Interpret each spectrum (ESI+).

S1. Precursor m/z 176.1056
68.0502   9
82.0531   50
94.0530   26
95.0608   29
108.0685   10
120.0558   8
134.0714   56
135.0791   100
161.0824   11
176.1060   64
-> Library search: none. Formula: undetermined. Low-mass fragments fit 161.0824 C8H9N4+, 134.0714 C7H8N3+, 120.0558 C6H6N3+, 68.0502 C4H6N+. Observed at 824 s.

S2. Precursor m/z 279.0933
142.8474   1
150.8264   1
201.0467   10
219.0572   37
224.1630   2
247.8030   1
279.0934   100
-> Ion formula probably C18H16OP+. Observed at 826 s.

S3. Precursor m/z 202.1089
73.0290   22
79.0298   6 [C4H3N2+]
93.0452   7 [C5H5N2+]
120.0558   17 [C6H6N3+ loss of C4H6N2]
121.0639   4
130.0864   10
134.0711   4 [C7H8N3+ loss of C3H4N2]
161.0822   100 [C8H9N4+ loss of C2H3N]
179.0929   11
202.1082   30 [precursor]
-> The ion is C10H12N5+. This scan alone may not settle the call. Observed at 834 s.

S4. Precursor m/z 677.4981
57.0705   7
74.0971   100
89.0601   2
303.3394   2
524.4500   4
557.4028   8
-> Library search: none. Formula: undetermined. Low-mass fragments fit 74.0971 C4H12N+, 57.0705 C4H9+. Observed at 836 s.

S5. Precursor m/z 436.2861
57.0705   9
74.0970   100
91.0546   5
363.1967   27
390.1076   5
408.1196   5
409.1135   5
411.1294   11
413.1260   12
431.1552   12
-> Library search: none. Formula: undetermined. Low-mass fragments fit 91.0546 C7H7+, 74.0970 C4H12N+, 57.0705 C4H9+. Observed at 837 s.

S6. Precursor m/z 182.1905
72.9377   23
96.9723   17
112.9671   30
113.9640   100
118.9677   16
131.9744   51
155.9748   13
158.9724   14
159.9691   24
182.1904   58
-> Reads as inorganic or metal-containing ion. This scan alone may not settle the call. Observed at 838 s.

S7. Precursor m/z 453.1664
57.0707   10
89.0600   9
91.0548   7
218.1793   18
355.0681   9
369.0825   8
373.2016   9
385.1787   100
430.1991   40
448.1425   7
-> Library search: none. Formula: undetermined. Low-mass fragments fit 91.0548 C7H7+, 89.0600 C4H9O2+. Observed at 838 s.

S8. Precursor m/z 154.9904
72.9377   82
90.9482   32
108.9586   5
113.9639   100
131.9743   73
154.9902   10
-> Reads as inorganic or metal-containing ion. Observed at 838 s.

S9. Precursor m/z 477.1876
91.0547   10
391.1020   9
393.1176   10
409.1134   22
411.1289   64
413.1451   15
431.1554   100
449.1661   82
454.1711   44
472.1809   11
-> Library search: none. Formula: undetermined. Low-mass fragments fit 91.0547 C7H7+. Observed at 839 s.

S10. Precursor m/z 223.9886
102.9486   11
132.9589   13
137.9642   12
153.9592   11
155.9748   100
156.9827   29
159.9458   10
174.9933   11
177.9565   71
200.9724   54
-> Reads as inorganic or metal-containing ion. Observed at 839 s.

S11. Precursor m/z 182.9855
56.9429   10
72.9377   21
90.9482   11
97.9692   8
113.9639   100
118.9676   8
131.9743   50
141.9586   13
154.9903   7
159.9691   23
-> Reads as inorganic or metal-containing ion. Observed at 839 s.

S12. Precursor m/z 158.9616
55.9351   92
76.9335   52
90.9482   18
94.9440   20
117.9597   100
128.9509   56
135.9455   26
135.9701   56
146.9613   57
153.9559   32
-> Reads as inorganic or metal-containing ion. Observed at 839 s.

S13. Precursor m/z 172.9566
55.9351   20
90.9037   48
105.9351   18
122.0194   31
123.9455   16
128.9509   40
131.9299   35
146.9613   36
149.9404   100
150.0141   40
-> Reads as inorganic or metal-containing ion. Observed at 840 s.

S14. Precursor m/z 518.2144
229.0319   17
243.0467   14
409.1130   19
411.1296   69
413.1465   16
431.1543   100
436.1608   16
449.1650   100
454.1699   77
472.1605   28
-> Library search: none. Formula: undetermined. Observed at 840 s.

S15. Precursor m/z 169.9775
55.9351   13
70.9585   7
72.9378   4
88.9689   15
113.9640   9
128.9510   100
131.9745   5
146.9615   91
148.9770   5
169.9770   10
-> Reads as inorganic or metal-containing ion. Observed at 840 s.

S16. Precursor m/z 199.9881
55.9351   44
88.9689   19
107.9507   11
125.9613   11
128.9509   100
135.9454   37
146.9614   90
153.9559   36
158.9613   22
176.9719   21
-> Reads as inorganic or metal-containing ion. Observed at 840 s.

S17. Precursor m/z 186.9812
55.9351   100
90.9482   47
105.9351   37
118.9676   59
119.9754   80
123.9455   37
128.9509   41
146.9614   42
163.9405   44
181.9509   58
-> Reads as inorganic or metal-containing ion. Observed at 840 s.

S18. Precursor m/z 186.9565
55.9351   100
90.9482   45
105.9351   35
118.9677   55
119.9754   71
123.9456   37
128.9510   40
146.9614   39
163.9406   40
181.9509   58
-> Reads as inorganic or metal-containing ion. Observed at 841 s.

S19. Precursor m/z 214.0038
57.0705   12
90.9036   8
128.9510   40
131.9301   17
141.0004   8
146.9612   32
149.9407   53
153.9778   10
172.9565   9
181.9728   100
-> Reads as inorganic or metal-containing ion. Observed at 841 s.

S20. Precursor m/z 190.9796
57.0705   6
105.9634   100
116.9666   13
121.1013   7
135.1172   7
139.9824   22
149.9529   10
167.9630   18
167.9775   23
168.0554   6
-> Reads as inorganic or metal-containing ion. Observed at 841 s.

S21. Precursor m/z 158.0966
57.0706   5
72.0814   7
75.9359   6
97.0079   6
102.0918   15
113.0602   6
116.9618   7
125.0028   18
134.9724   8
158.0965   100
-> Ion formula probably C11H12N+. The call may need more than this one scan. Observed at 843 s.

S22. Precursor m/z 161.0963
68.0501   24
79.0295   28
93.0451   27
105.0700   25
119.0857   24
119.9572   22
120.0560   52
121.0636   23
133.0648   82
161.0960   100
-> Ion formula probably C11H13O+. Observed at 843 s.

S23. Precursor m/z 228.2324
57.0706   9 [C4H9+]
60.0450   12 [C2H6NO+]
71.0859   6 [C5H11+]
86.0968   11 [C5H12N+]
87.1000   9
95.0863   5 [C7H11+]
130.1600   4 [C8H20N+ loss of C6H10O]
183.1582   4
224.1388   6
228.2322   100 [precursor]
-> Ion formula probably C14H30NO+. Observed at 844 s.
Candidates for C14H29NO [M+H]+, with the chance of each: N-dodecylacetamide, CCCCCCCCCCCCNC(C)=O: 0.06; Tetradecanamide, CCCCCCCCCCCCCC(N)=O: 0.06; not listed: 0.88

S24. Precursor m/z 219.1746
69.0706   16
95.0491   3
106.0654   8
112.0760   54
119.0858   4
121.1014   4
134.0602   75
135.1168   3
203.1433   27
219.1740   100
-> Ion formula probably C15H23O+. Observed at 847 s.

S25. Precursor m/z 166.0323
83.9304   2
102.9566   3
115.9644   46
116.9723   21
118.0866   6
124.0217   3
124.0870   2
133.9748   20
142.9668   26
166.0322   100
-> Reads as inorganic or metal-containing ion. Observed at 848 s.

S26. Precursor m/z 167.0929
79.0548   9
84.9601   6
93.0704   5
95.0499   6
116.9617   12
125.0824   100 [C5H9N4+ loss of C2H2O]
134.9725   13
143.9671   10
150.1024   6
167.0924   7 [precursor]
-> Ion formula probably C7H11N4O+. The call may need more than this one scan. Observed at 848 s.

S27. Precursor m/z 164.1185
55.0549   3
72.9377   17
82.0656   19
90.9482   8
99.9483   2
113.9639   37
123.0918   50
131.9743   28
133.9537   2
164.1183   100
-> The ion is C9H14N3+. This scan alone may not settle the call. Observed at 849 s.

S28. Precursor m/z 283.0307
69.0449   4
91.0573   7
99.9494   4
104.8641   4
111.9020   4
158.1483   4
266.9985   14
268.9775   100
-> Reads as inorganic or metal-containing ion. Observed at 851 s.

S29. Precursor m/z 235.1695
57.0706   43 [C4H9+]
93.0578   23
94.0611   20
94.9750   5
96.0699   5
112.8833   5
179.1064   36 [C11H15O2+ loss of C4H8]
235.1693   100 [precursor]
-> [M+H]+ of C15H22O2; best candidate, uncertain: 3,5-Ditert-butyl-4-hydroxybenzaldehyde, CC(C)(C)c1cc(C=O)cc(C(C)(C)C)c1O. Observed at 852 s.
Candidates for C15H22O2 [M+H]+, with the chance of each: 3,5-Ditert-butyl-4-hydroxybenzaldehyde, CC(C)(C)c1cc(C=O)cc(C(C)(C)C)c1O: 0.56; 3,5-Di-tert-butylsalicylaldehyde, CC(C)(C)c1cc(C=O)c(O)c(C(C)(C)C)c1: 0.08; not listed: 0.36

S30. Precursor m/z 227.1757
69.0705   12 [C5H9+]
72.0451   7 [C3H6NO+]
86.0969   100 [C5H12N+]
114.0915   13 [C6H12NO+]
131.9510   8
149.9620   7
154.1591   16 [C10H20N+ loss of C2H3NO2]
182.1539   20 [C11H20NO+ loss of CH3NO]
199.1807   10 [C11H23N2O+ loss of CO]
227.1761   30 [precursor]
-> Tentatively Cyclo(L-leucyl-leucyl), CC(C)CC1NC(=O)C(CC(C)C)NC1=O or a related isomer (C12H22N2O2, [M+H]+). Class: Carboxylic acids and derivatives. Observed at 854 s.
Candidates for C12H22N2O2 [M+H]+, with the chance of each: Cyclo(L-leucyl-leucyl), CC(C)CC1NC(=O)C(CC(C)C)NC1=O: 0.30; Cyclo-(Leu-Ile), CCC(C)C1N=C(O)C(CC(C)C)N=C1O: 0.04; not listed: 0.66

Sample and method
MS platform: Q Exactive HF
Preparation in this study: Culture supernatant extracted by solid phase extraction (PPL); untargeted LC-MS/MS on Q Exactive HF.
Extract: solid phase extraction (PPL)
Material: culture supernatant
Data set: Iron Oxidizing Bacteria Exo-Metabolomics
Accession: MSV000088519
